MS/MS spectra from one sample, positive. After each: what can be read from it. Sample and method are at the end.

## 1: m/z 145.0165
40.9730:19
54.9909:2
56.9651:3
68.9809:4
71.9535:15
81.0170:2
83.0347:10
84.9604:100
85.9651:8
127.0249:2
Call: Reads as inorganic or metal-containing ion. (p = 0.80). Retention time: 36 s.

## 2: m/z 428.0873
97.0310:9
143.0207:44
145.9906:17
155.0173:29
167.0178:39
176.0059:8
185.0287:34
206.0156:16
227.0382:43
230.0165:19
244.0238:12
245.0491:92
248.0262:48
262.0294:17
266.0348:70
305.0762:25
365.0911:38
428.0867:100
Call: Precursor loses C6H10O5 to 266.0348, C6H12O6 to 248.0262. Retention time: 41 s.

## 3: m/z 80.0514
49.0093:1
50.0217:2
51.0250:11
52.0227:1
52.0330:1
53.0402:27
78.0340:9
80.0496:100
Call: Ion formula C5H6N+; adduct and structure open. Retention time: 46 s.

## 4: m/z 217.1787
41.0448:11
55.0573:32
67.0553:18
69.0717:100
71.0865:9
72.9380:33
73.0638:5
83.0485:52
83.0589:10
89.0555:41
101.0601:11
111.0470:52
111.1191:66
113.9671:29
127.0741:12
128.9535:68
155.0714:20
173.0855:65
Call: Ion formula probably C12H25O3+. This ion alone may not settle the call. Some main peaks are unassigned, so the spectrum may be mixed. Retention time: 51 s.

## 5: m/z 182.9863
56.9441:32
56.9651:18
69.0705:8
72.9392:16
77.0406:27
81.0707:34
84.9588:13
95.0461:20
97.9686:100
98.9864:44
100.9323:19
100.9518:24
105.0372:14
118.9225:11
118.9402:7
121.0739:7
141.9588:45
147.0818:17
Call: Unassigned. Retention time: 56 s.

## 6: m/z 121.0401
65.0312:5
66.0374:5
71.9549:5
79.0573:20
84.9621:52
93.0444:100 "C5H5N2+ (loss of CO)"
Call: Ion formula probably C6H5N2O+. This ion alone may not settle the call. (p = 0.78). Retention time: 57 s.

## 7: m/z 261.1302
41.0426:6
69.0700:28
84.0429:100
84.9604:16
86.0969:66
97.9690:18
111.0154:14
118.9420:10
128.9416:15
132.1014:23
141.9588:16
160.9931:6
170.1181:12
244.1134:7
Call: Small ions: 69.0700 C5H9+. Retention time: 131 s.

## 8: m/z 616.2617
167.0709:37 "C9H11O3+"
187.0722:10
205.0858:16 "C12H13O3+"
217.0848:15 "C13H13O3+"
231.1025:17 "C14H15O3+"
247.1007:17 "C17H13NO+•"
279.0933:29
291.1029:10 "C19H15O3+"
323.1335:12 "C13H23O9+"
330.1114:38
331.1123:16
351.1346:12 "C17H21NO7+•"
369.1199:7 "C17H21O9+"
369.1449:9
371.1534:8 "C14H27O11+"
383.1523:100
385.1620:70
401.1607:93
Call: Ion formula C28H42NO14+; adduct and structure open. (p = 1.00). Retention time: 142 s.

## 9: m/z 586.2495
137.0610:26 "C8H9O2+"
167.0708:3
175.0797:23
217.0802:25
217.0960:7
219.0985:18
231.1033:4
247.1014:4
275.1033:8
326.1129:4
341.1385:9
353.1379:37
355.1621:100 "C14H27O10+"
371.1363:48 "C17H23O9+"
371.1527:59
533.2119:26 "C23H35NO13+•"
Call: Ion formula probably C27H40NO13+. (p = 0.87). Retention time: 143 s.

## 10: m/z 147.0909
40.9724:3
56.9464:2
56.9658:3
65.0409:4
77.0390:15 "C6H5+ (loss of C3H6N2)"
78.0382:3
79.0538:2
84.9607:19
91.0550:7 "C7H7+ (loss of C2H4N2)"
93.0702:4 "C7H9+ (loss of C2H2N2)"
100.9329:2
104.0488:10 "C7H6N+ (loss of C2H5N)"
106.0659:6 "C7H8N+ (loss of C2H3N)"
120.0798:7
131.0599:68 "C8H7N2+ (loss of CH4)"
132.0668:30
145.0775:13
147.0921:100 "C9H11N2+ (precursor)"
Call: [M+H]+ of C9H10N2; best candidate, uncertain: Dimethylbenzimidazole, Cc1cc2nc[nH]c2cc1C. (p = 0.69). Retention time: 147 s.
Possible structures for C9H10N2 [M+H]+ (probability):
Dimethylbenzimidazole, Cc1cc2nc[nH]c2cc1C (69%)
4,7-dimethyl-3H-cyclopenta[d]pyrimidine, Cc1ccc2c(C)[nH]cnc1-2 (14%)
4,5-dimethyl-1H-benzimidazole, Cc1ccc2[nH]cnc2c1C (4%)
something else (13%)

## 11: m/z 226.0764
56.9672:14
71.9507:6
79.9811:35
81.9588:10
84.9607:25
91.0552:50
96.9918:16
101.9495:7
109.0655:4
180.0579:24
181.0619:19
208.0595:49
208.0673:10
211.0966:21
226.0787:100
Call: Precursor loses H2O to 208.0673. Small ions: 91.0552 C7H7+. Commonly read as 91.0552 (benzyl or tropylium), though other structures fit. Retention time: 165 s.

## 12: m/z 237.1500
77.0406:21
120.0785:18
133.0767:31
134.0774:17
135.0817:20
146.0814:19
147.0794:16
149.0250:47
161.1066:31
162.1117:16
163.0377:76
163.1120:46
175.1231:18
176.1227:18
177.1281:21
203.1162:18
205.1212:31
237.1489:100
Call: Ion formula probably C13H19N2O2+. The selected precursor is its M+2 isotope peak. Retention time: 192 s.

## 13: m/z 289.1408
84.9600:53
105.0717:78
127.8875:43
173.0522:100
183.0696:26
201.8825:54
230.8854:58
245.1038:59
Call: Ion formula C12H26KO5+; adduct and structure open. This ion alone may not settle the call. Retention time: 226 s.

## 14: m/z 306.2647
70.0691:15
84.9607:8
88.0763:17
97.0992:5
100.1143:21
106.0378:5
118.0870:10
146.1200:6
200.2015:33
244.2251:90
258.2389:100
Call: Small ions: 118.0870 C5H12NO2+, 88.0763 C4H10NO+. Retention time: 229 s.

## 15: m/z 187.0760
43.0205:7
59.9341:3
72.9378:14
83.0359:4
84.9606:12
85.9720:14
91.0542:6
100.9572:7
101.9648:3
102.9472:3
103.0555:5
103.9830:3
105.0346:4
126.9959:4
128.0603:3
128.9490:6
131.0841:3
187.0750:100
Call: Small ions: 103.0555 C8H7+, 91.0542 C7H7+. Commonly read as 91.0542 (benzyl or tropylium), though other structures fit. Retention time: 246 s.

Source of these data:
Source given for the study: unidentified soil organisms
Instrument: TripleTOF 5600
Study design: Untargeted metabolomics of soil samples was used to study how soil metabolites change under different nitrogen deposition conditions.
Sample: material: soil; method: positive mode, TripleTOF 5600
Study: Nitrogen deposition soil samples
Repository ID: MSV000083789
